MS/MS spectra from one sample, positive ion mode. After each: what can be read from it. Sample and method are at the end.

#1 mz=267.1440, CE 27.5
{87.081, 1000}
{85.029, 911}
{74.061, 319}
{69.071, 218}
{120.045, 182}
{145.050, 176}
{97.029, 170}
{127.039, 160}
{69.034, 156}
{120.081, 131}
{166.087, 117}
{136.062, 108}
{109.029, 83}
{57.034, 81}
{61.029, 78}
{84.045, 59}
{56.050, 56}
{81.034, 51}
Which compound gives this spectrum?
Precursor loses C6H12O6 to 87.081. Low-mass fragments fit 120.081 C8H10N+, 87.081 C5H11O+, 85.029 C4H5O2+, 84.045 C4H6NO+, 74.061 C3H8NO+, 69.071 C5H9+, 69.034 C4H5O+, 56.050 C3H6N+.

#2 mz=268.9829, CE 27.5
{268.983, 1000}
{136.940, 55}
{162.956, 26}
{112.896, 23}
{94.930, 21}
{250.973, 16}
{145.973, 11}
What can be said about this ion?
Likely inorganic or metal-containing ion.

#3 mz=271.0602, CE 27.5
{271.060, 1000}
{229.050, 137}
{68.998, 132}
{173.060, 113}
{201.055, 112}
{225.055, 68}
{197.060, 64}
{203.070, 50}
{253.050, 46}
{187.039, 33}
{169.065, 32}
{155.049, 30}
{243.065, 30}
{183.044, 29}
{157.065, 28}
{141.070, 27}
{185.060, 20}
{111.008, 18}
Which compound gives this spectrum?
Precursor loses H2O to 253.050, C2H2O to 229.050, CH2O2 to 225.055, C2H2O3 to 197.060. Low-mass fragments fit 141.070 C11H9+, 111.008 C5H3O3+.

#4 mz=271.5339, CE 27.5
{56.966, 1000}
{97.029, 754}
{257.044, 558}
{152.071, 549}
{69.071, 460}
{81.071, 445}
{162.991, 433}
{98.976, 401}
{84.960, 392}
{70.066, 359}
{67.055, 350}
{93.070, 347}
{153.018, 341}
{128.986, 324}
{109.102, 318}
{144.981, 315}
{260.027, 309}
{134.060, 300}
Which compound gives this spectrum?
Low-mass fragments fit 70.066 C4H8N+, 69.071 C5H9+, 67.055 C5H7+. Possible markers: 70.066 (proline immonium).

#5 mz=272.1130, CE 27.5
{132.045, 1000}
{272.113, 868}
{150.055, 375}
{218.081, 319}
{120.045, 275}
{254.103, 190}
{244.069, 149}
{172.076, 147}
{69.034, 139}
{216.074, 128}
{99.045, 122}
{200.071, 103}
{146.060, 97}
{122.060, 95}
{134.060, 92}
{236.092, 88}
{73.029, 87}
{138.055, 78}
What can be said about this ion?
Likely O=C(O)c1ccccc1NCC(O)C(O)C(O)CO (C12H17NO6, [M+H]+).
Peak formulas, by exact mass: 272.113 C12H18NO6+ (precursor) | 254.103 C12H16NO5+ loss of H2O | 236.092 C12H14NO4+ loss of 2 H2O | 218.081 C12H12NO3+ loss of 3 H2O | 200.071 C12H10NO2+ loss of H8O4 | 172.076 C11H10NO+ loss of CH8O5 | 150.055 C8H8NO2+ from *CNc1ccccc1C(=O)O | 146.060 C9H8NO+ loss of C3H10O5 | 138.055 C7H8NO2+ from *Nc1ccccc1C(=O)O | 134.060 C8H8NO+ loss of C4H10O5 | 132.045 C8H6NO+ loss of C4H12O5 | 122.060 C7H8NO+ loss of C5H10O5 | 120.045 C7H6NO+ loss of C5H12O5 | 99.045 C5H7O2+ loss of C7H11NO4 | 73.029 C3H5O2+ loss of C9H13NO4 | 69.034 C4H5O+
Ranked candidates for C12H17NO6 [M+H]+: O=C(O)c1ccccc1NCC(O)C(O)C(O)CO: 0.72 | not listed: 0.28

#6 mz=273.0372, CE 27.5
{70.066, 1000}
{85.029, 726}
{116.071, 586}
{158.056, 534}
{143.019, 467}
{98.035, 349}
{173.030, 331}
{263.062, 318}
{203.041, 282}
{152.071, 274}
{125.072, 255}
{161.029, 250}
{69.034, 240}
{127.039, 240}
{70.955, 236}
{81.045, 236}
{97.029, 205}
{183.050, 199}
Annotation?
Low-mass fragments fit 127.039 C6H7O3+, 125.072 C6H9N2O+, 116.071 C5H10NO2+, 98.035 C3H4N3O+, 97.029 C5H5O2+, 85.029 C4H5O2+, 81.045 C4H5N2+.

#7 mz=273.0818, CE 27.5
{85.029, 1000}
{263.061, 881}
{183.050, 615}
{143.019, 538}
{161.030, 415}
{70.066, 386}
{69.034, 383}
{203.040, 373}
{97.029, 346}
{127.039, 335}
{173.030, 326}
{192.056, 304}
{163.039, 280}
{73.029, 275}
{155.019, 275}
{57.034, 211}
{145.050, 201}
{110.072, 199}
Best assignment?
Low-mass fragments fit 110.072 C5H8N3+, 85.029 C4H5O2+, 73.029 C3H5O2+, 69.034 C4H5O+. Possible markers: 110.072 (histidine immonium).

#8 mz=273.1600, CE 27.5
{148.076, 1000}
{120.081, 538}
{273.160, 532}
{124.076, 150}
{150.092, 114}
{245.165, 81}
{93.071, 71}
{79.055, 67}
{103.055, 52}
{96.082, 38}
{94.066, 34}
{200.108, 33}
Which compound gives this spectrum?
Tentative formulas, best first: C16H21N2O2+ (98% of fragment height). If right, neutral C16H20N2O2, [M+H]+. Under C16H21N2O2+: fragment formulas: 245.165 C15H21N2O+, 150.092 C9H12NO+, 148.076 C9H10NO+, 124.076 C7H10NO+, 120.081 C8H10N+, 103.055 C8H7+, 93.071 C7H9+, 79.055 C6H7+.

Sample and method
Species named by the depositors: Pleuropterus multiflorus
MS platform: Q Exactive
Data set: Reference metabolome of Pleuropterus multiflorus, several tissues, redundant spectra removed
